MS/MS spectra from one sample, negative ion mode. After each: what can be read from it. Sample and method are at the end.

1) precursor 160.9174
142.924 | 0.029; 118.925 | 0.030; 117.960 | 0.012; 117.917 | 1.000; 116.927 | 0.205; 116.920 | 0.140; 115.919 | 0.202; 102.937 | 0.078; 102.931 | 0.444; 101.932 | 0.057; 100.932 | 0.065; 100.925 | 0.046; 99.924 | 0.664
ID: Reads as inorganic or metal-containing ion. Estimated probability 0.80. The spectrum may be mixed. RT 1280 s. Energy setting: 21.5.

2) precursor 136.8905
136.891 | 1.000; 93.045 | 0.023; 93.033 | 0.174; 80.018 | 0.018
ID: Reads as inorganic or metal-containing ion. This scan alone may not settle the call. Estimated probability 0.78. RT 1280 s. Energy setting: 21.5.

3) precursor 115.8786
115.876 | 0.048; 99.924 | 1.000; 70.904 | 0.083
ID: Reads as inorganic or metal-containing ion. This scan alone may not settle the call. Estimated probability 0.78. The spectrum may be mixed. RT 1281 s. Energy setting: 21.5.

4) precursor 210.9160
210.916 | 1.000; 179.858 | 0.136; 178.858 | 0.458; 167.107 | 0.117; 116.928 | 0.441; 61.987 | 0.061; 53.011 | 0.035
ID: Reads as inorganic or metal-containing ion. Estimated probability 0.80. RT 1281 s. Energy setting: 21.5.

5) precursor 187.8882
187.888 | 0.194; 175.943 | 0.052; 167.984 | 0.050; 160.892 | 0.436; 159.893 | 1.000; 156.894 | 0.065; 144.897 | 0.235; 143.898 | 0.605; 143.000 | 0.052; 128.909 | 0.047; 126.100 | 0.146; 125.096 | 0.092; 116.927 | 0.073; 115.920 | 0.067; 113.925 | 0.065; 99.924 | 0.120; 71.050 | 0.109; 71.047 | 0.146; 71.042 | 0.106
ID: Reads as inorganic or metal-containing ion. Estimated probability 0.80. RT 1281 s. Energy setting: 21.5.

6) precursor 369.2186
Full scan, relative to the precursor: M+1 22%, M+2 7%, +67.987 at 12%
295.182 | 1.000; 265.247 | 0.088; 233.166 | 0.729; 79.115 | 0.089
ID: Best ion formula, uncertain: C22H29N2O3-. This scan alone may not settle the call. Estimated probability 0.84. RT 1282 s. Energy setting: 21.5.

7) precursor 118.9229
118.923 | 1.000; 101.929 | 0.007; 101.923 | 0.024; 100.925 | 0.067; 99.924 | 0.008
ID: Reads as inorganic or metal-containing ion. Estimated probability 0.80. RT 1282 s. Energy setting: 21.5.

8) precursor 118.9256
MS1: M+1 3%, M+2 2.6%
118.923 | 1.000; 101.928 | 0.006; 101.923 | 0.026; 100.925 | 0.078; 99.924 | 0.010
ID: Reads as inorganic or metal-containing ion. Estimated probability 0.80. RT 1282 s. Energy setting: 21.5.

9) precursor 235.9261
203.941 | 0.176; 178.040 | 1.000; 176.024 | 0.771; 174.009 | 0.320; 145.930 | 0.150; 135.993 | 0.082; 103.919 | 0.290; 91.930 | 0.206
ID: Reads as inorganic or metal-containing ion. This scan alone may not settle the call. Estimated probability 0.78. The spectrum may be mixed. RT 1282 s. Energy setting: 21.5.

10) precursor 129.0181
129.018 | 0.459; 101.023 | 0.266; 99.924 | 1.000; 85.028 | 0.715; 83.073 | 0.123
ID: Reads as inorganic or metal-containing ion. This scan alone may not settle the call. Estimated probability 0.78. The spectrum may be mixed. RT 1282 s. Energy setting: 21.5.

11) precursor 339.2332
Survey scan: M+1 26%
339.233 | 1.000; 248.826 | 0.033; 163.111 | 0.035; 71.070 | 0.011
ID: Best ion formula, uncertain: C23H31O2-. RT 1283 s. Energy setting: 21.5.

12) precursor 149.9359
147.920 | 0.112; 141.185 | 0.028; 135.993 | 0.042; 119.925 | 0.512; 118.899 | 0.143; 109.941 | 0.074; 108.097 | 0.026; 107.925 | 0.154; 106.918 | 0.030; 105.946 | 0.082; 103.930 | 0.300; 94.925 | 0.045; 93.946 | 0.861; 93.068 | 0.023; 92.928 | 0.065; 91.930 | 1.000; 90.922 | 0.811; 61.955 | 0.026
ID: Reads as inorganic or metal-containing ion. Estimated probability 0.80. RT 1283 s. Energy setting: 21.5.

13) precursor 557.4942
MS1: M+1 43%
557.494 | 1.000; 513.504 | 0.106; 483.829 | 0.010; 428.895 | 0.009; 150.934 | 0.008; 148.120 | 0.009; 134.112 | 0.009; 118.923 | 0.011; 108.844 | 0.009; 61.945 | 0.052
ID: Losses from the precursor: CO2 to 513.504. Best ion formula, uncertain: C37H65O3-. Estimated probability 0.51. RT 1284 s. Energy setting: 21.5.

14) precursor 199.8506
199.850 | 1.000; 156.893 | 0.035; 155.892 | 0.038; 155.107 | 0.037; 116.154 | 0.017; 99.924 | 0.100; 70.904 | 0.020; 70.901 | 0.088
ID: Reads as inorganic or metal-containing ion. Estimated probability 0.80. RT 1284 s. Energy setting: 21.5.

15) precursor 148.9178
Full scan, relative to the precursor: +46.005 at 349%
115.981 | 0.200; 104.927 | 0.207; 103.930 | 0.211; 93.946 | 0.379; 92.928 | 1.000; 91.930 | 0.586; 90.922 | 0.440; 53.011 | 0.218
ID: Reads as inorganic or metal-containing ion. Estimated probability 0.80. RT 1284 s. Energy setting: 21.5.

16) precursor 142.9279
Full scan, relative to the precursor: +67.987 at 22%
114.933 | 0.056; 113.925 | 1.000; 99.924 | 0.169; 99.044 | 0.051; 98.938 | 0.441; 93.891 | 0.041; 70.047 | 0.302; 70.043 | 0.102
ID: Reads as inorganic or metal-containing ion. Estimated probability 0.80. RT 1285 s. Energy setting: 21.5.

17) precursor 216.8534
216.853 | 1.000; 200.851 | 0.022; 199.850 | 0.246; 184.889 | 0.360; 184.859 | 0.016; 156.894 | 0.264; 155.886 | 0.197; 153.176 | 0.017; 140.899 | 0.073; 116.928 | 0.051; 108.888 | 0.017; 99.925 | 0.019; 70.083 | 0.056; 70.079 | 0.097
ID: Reads as inorganic or metal-containing ion. Estimated probability 0.80. RT 1285 s. Energy setting: 21.5.

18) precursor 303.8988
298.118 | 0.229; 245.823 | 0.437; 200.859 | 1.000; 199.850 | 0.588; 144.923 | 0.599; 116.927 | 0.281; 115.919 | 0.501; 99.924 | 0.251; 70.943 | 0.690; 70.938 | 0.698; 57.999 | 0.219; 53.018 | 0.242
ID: Reads as inorganic or metal-containing ion. Estimated probability 0.80. RT 1285 s. Energy setting: 21.5.

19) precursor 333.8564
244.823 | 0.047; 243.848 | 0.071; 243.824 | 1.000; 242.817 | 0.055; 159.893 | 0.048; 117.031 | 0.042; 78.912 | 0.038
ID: Reads as inorganic or metal-containing ion. This scan alone may not settle the call. Estimated probability 0.78. RT 1286 s. Energy setting: 21.5.

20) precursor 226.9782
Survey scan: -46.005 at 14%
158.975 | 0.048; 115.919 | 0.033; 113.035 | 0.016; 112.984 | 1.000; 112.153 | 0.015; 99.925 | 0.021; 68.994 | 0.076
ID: Reads as inorganic or metal-containing ion. This scan alone may not settle the call. Estimated probability 0.78. RT 1286 s. Energy setting: 21.5.

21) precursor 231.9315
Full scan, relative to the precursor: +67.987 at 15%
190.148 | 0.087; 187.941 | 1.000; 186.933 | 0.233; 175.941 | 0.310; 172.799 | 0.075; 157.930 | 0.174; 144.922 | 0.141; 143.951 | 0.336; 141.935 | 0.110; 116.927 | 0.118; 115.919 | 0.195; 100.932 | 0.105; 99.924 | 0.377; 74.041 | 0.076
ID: Reads as inorganic or metal-containing ion. Estimated probability 0.80. RT 1287 s. Energy setting: 21.5.

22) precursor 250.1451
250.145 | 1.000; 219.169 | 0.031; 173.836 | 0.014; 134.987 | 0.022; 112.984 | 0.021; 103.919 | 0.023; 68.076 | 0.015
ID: Reads as inorganic or metal-containing ion. This scan alone may not settle the call. Estimated probability 0.78. RT 1287 s. Energy setting: 21.5.

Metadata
Sample origin: Solanum lycopersicum
Acquired on: Thermo Q Exactive Plus Orbitrap
Preparation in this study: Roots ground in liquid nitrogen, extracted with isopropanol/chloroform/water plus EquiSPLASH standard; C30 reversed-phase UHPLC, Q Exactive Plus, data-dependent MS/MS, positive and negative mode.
This injection: treatment: control (no waterlogging); strain: Moneymaker; extract: isopropanol/chloroform/methanol lipid extraction; method: C30 reversed phase, negative mode; material: roots
Data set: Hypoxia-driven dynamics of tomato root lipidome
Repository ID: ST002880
